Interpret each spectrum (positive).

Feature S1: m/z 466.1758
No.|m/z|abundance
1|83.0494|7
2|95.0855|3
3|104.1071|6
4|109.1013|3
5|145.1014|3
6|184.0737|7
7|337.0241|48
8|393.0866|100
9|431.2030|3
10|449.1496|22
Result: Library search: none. Candidate ion formulas, none certain: C28H24N3O4+, score 0.61. Assuming C28H24N3O4+: peaks explained: 449.1496 C28H21N2O4+, 393.0866 C24H13N2O4+, 83.0494 C5H7O+. Mass differences fit NH3 to 449.1496. RT 9.0 min.

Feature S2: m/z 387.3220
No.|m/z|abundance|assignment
1|107.0857|6|C8H11+
2|108.0891|3|
3|115.0867|100|C5H11N2O+
4|116.0708|9|C5H10NO2+
5|133.0967|3|
6|149.0964|5|C10H13O+
7|333.2900|3|
8|351.3009|11|C21H39N2O2+
9|369.3114|13|C21H41N2O3+
10|387.3200|8|C21H43N2O4+ precursor
Result: Tentatively 3-hydroxyhexadecanoyl ornithine, CCCCCCCCCCCCCC(O)CC(=O)NC(CCCN)C(=O)O or a related isomer (C21H42N2O4, [M+H]+). Likely class: Carboxylic acids and derivatives. Estimated probability 0.61. RT 9.0 min.
Structure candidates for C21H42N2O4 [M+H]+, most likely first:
  3-hydroxyhexadecanoyl ornithine, CCCCCCCCCCCCCC(O)CC(=O)NC(CCCN)C(=O)O (61%)
  none of these (39%)

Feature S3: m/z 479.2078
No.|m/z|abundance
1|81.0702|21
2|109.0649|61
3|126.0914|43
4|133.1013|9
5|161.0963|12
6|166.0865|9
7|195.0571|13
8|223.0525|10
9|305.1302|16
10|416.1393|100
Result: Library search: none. No confident formula. By mass alone: 166.0865 C9H12NO2+, 133.1013 C10H13+, 126.0914 C7H12NO+, 109.0649 C7H9O+, 81.0702 C6H9+. RT 9.0 min.

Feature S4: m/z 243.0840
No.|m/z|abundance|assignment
1|211.0576|13|C14H11S+
2|215.0524|2|
3|226.0813|100|C15H14S+•
4|243.0840|79|C15H15OS+ precursor
Result: Ion formula probably C15H15OS+. Estimated probability 0.84. RT 9.1 min.
Structure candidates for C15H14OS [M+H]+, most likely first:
  2-ethyl-8-methyldibenzothiophene 5-oxide, CCc1ccc2c(c1)-c1cc(C)ccc1S2=O (15%)
  9,9-dimethylthioxanthene 10-oxide, CC1(C)c2ccccc2S(=O)c2ccccc21 (11%)
  3-ethyl-7-methyldibenzothiophene 5-oxide, CCc1ccc2c(c1)S(=O)c1cc(C)ccc1-2 (4%)
  none of these (70%)

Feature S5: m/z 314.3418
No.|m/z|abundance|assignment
1|111.1169|4|C8H15+
2|120.0810|7|
3|142.1593|18|C9H20N+
4|143.1627|15|
5|158.1906|3|C10H24N+
6|172.1698|21|C10H22NO+
7|173.1733|21|
8|186.2218|36|C12H28N+
9|244.2063|14|
10|314.3402|100|C20H44NO+ precursor
Result: Ion C20H44NO+, likely [M+H]+ of C20H43NO; structure open. Estimated probability 0.77. RT 9.1 min.

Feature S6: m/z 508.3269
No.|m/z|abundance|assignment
1|86.0965|4|
2|104.1071|100|C5H14NO+
3|132.1020|23|C6H14NO2+
4|178.1074|5|C7H16NO4+
5|508.3271|72|C28H46NO7+ precursor
Result: [M+H]+ of C28H45NO7; probably CCC=CCC=CCC=CCC=CCC=CCC(=O)OCC(O)COC(OCC[N+](C)(C)C)C(=O)[O-] or a near isomer. Estimated probability 0.71. RT 9.1 min.
Structure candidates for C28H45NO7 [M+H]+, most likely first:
  CCC=CCC=CCC=CCC=CCC=CCC(=O)OCC(O)COC(OCC[N+](C)(C)C)C(=O)[O-] (71%)
  none of these (29%)

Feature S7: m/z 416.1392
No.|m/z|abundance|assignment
1|81.0701|50|C6H9+
2|109.0649|100|C7H9O+
3|126.0914|74|C7H12NO+
4|159.0807|16|C11H11O+
5|161.0962|21|C11H13O+
6|166.0862|14|C9H12NO2+
7|195.0573|26|C11H12ClO+
8|223.0522|18|C12H12ClO2+
9|305.1299|17|C18H22ClO2+
10|416.1399|16|C20H28Cl2NO4+ precursor
Result: Ion formula probably C20H28Cl2NO4+. Estimated probability 0.62. RT 9.1 min.

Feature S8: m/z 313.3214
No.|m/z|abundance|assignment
1|142.1592|44|C9H20N+
2|151.0754|2|
3|172.1697|55|C10H22NO+
4|184.1697|2|
5|209.1172|4|
6|210.1208|5|
7|211.1231|10|
8|238.1156|4|
9|239.1179|10|
10|313.3216|100|C19H41N2O+ precursor
Result: Ion C19H41N2O+, likely [M+H]+ of C19H40N2O; structure open. A better scan would help confirm this. Estimated probability 0.88. RT 9.1 min.
Structure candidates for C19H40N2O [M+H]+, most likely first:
  CCCCCCCCNCCC(=O)NCCCCCCCC (in silico) (10%)
  none of these (90%)

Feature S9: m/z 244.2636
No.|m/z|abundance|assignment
1|83.0857|10|C6H11+
2|97.1014|7|C7H13+
3|130.1591|3|
4|156.1020|6|
5|198.0453|3|
6|212.1647|31|
7|226.1809|9|
8|226.2532|100|C15H32N+
9|227.0844|24|
10|244.2639|29|C15H34NO+ precursor
Result: Ion C15H34NO+, likely [M+H]+ of C15H33NO; structure open. Estimated probability 0.94. RT 9.2 min.
Structure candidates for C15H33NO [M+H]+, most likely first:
  1-aminopentadecan-2-ol, CCCCCCCCCCCCCC(O)CN (6%)
  none of these (94%)

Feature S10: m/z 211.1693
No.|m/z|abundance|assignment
1|81.0701|50|C6H9+
2|83.0858|29|C6H11+
3|93.0700|26|C7H9+
4|95.0856|100|C7H11+
5|107.0854|24|C8H11+
6|109.1013|61|C8H13+
7|119.0857|36|
8|133.1013|42|C10H13+
9|175.1483|61|C13H19+
10|211.1688|42|C13H23O2+ precursor
Result: Likely the lipid FA 13:1;O (C13H24O3, [M+H-H2O]+). Estimated probability 0.72. RT 9.2 min.

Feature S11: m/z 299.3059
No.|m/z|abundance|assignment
1|268.2637|100|C17H34NO+
2|282.2793|15|C18H36NO+
3|299.3065|44|C18H39N2O+ precursor
Result: Tentatively N-[3-(methylamino)propyl]tetradecanamide, CCCCCCCCCCCCCC(=O)NCCCNC or a related isomer (C18H38N2O, [M+H]+). Estimated probability 0.66. RT 9.2 min.
Structure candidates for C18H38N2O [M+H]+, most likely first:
  N-[3-(methylamino)propyl]tetradecanamide, CCCCCCCCCCCCCC(=O)NCCCNC (66%)
  none of these (34%)

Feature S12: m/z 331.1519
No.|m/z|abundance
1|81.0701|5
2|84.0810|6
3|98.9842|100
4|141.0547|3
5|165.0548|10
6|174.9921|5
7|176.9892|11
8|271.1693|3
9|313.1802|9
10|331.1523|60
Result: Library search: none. Candidate ion formulas, none certain: C12H28O8P+, score 0.28. By mass alone: 84.0810 C5H10N+, 81.0701 C6H9+. RT 9.2 min.

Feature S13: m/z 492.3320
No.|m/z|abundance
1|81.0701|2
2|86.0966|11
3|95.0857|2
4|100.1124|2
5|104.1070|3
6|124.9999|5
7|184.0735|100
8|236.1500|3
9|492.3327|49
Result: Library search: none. Candidate ion formulas, none certain: C28H46NO6+, score 0.81. By mass alone: 86.0966 C5H12N+. RT 9.3 min.

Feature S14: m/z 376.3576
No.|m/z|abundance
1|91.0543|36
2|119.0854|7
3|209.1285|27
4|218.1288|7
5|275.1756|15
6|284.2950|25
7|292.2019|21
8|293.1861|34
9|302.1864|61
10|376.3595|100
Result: Ion formula C25H46NO+; adduct and structure open. RT 9.3 min.

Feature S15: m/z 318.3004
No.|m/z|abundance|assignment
1|88.0758|6|C4H10NO+
2|113.0598|100|C6H9O2+
3|118.0864|3|
4|122.0813|4|C4H12NO3+
5|270.2794|29|C17H36NO+
6|283.1700|3|
7|300.2035|4|
8|300.2902|3|
9|301.1788|7|
10|318.3013|85|C18H40NO3+ precursor
Result: Ion formula probably C18H40NO3+. Estimated probability 0.85. RT 9.4 min.

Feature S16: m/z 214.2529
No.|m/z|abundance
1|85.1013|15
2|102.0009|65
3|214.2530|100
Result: Ion formula C14H32N+; adduct and structure open. RT 9.4 min.

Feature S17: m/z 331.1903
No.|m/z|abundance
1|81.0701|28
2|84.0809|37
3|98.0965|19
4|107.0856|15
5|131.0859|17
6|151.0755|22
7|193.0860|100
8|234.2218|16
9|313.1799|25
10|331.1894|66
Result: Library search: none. No confident formula. Mass differences fit H2O to 313.1799. By mass alone: 151.0755 C9H11O2+, 131.0859 C10H11+, 107.0856 C8H11+, 98.0965 C6H12N+, 84.0809 C5H10N+, 81.0701 C6H9+. Commonly read as 84.0809 (lysine or pipecolate immonium), though other structures fit. RT 9.4 min.

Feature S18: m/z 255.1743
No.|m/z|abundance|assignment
1|95.0856|17|C7H11+
2|107.0855|15|C8H11+
3|109.1013|16|C8H13+
4|119.0854|15|C9H11+
5|121.1013|17|C9H13+
6|197.1325|36|C15H17+
7|213.1635|21|C16H21+
8|214.2530|100|
9|237.1848|39|
10|255.1752|98|C18H23O+ precursor
Result: Ion formula C18H23O+; adduct and structure open. Estimated probability 0.94. RT 9.4 min.

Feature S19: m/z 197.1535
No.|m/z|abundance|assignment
1|85.0286|24|C4H5O2+
2|95.0857|9|C7H11+
3|99.0805|2|
4|123.0807|6|C8H11O+
5|141.0911|100|C8H13O2+
6|153.1388|20|
7|168.1622|6|
8|179.1067|3|
9|180.0882|4|
10|197.1537|69|C12H21O2+ precursor
Result: Ion C12H21O2+, likely [M+H]+ of C12H20O2; structure open. Estimated probability 0.78. RT 9.4 min.

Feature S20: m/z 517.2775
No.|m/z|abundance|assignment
1|95.0858|8|C7H11+
2|107.0856|8|C8H11+
3|109.0649|8|C7H9O+
4|119.0858|8|C9H11+
5|133.1014|8|C10H13+
6|184.0734|9|C9H12O4+•
7|406.0307|11|
8|499.2656|14|C27H40NaO7+
9|500.0744|41|
10|517.2784|100|C27H42NaO8+ precursor
Result: Ion formula C27H42NaO8+; adduct and structure open. Another ion of the same compound would help confirm this. Estimated probability 0.97. RT 9.4 min.

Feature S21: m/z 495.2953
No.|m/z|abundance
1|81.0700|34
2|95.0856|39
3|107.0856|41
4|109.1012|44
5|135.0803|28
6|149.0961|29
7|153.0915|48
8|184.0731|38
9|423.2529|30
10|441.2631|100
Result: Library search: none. Candidate ion formulas, none certain: C27H43O8+, score 0.88. Assuming C27H43O8+: assigned ions: 441.2631 C27H37O5+, 423.2529 C27H35O4+, 153.0915 C9H13O2+, 149.0961 C10H13O+, 135.0803 C9H11O+, 109.1012 C8H13+, 107.0856 C8H11+, 95.0856 C7H11+, 81.0700 C6H9+. Mass differences fit 3 H2O to 441.2631. RT 9.4 min.

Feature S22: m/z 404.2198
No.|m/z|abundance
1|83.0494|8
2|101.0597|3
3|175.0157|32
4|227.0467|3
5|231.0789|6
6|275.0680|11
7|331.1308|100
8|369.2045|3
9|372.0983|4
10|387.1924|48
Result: Reads as metal adduct ion. Estimated probability 0.57. RT 9.5 min.

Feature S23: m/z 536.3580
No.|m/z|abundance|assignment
1|81.0700|3|
2|86.0965|5|C5H12N+
3|95.0858|5|C7H11+
4|104.1071|100|C5H14NO+
5|107.0856|3|
6|119.0859|2|
7|132.1019|22|C6H14NO2+
8|178.1075|6|C7H16NO4+
9|299.0623|3|
10|536.3580|83|C30H50NO7+ precursor
Result: [M+H]+ of C30H49NO7; probably LDGCC 20:5, CCC=CCC=CCC=CCC=CCC=CCCCC(=O)OCC(O)COC(OCC[N+](C)(C)C)C(=O)[O-] or a near isomer. Estimated probability 0.76. RT 9.5 min.
Structure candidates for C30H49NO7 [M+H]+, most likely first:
  LDGCC 20:5, CCC=CCC=CCC=CCC=CCC=CCCCC(=O)OCC(O)COC(OCC[N+](C)(C)C)C(=O)[O-] (23%)
  none of these (77%)

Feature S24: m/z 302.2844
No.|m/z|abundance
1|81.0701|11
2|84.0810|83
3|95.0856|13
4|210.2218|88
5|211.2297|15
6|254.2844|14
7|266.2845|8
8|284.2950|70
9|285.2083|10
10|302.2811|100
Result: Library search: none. No confident formula. By mass alone: 95.0856 C7H11+, 84.0810 C5H10N+, 81.0701 C6H9+. Commonly read as 84.0810 (lysine or pipecolate immonium), though other structures fit. RT 9.6 min.

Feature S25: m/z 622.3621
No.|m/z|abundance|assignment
1|81.0701|27|C6H9+
2|93.0700|19|C7H9+
3|121.0649|46|C8H9O+
4|123.1169|41|C9H15+
5|139.0754|77|C8H11O2+
6|439.3211|62|C29H43O3+
7|457.3315|77|C29H45O4+
8|475.3422|100|C29H47O5+
9|489.3578|23|
10|507.3683|75|
Result: Ion formula probably C30H56NO10S+. Estimated probability 0.75. RT 9.6 min.

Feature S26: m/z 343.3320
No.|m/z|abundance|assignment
1|83.0857|36|C6H11+
2|84.0890|13|
3|97.1013|14|C7H13+
4|98.1045|7|
5|186.2217|53|C12H28N+
6|187.2252|62|
7|282.2794|100|C18H36NO+
8|287.1321|10|
9|326.3054|16|C20H40NO2+
10|343.3339|32|C20H43N2O2+ precursor
Result: Ion C20H43N2O2+, likely [M+H]+ of C20H42N2O2; structure open. Estimated probability 0.84. RT 9.6 min.

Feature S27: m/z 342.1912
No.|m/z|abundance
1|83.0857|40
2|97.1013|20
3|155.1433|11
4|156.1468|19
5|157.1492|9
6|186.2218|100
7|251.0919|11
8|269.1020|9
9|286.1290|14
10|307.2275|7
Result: Ion formula probably C17H28NO6+. RT 9.7 min.

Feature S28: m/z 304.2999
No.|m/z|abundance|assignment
1|91.0543|44|C7H7+
2|212.2374|26|C14H30N+
3|304.3000|100|C21H38N+ precursor
Result: Benzododecinium, CCCCCCCCCCCC[N+](C)(C)Cc1ccccc1 or a close isomer (C21H38N, [M]+). Estimated probability 0.97. RT 9.7 min.
Structure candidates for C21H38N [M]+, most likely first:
  Benzododecinium, CCCCCCCCCCCC[N+](C)(C)Cc1ccccc1 (97%)
  none of these (3%)

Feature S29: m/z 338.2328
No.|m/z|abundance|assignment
1|91.0543|100|C7H7+
2|92.0262|7|
3|210.2219|3|
4|212.2373|7|
5|246.1985|33|C17H26O+•
6|275.2005|3|
7|302.2490|5|
8|303.1958|5|C19H27O3+
9|320.2597|5|
10|321.2061|3|
Result: Tentatively 12-oxo-12-phenylmethoxydodecanoic acid, O=C(O)CCCCCCCCCCC(=O)OCc1ccccc1 or a related isomer (C19H28O4, [M+NH4]+). Estimated probability 0.64. RT 9.7 min.
Structure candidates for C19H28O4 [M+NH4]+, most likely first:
  12-oxo-12-phenylmethoxydodecanoic acid, O=C(O)CCCCCCCCCCC(=O)OCc1ccccc1 (64%)
  6-oxo-6-(7-phenylheptoxy)hexanoic acid, O=C(O)CCCCC(=O)OCCCCCCCc1ccccc1 (3%)
  none of these (33%)

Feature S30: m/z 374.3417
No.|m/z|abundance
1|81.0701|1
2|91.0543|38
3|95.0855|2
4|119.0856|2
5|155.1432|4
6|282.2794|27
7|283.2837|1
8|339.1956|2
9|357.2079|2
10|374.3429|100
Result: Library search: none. Candidate ion formulas, none certain: C25H44NO+, score 0.87. If right, neutral C25H43NO, [M+H]+. Assuming C25H44NO+: fragments: 282.2794 C18H36NO+, 155.1432 C10H19O+, 119.0856 C9H11+, 95.0855 C7H11+, 91.0543 C7H7+. RT 9.7 min.

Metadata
Source given for the study: Ocean Environmental Samples
Acquired on: Q Exactive
Method: Q Exactive LC-MS
Project: 220420 PlumesBlooms EnvMetabOrbi
Repository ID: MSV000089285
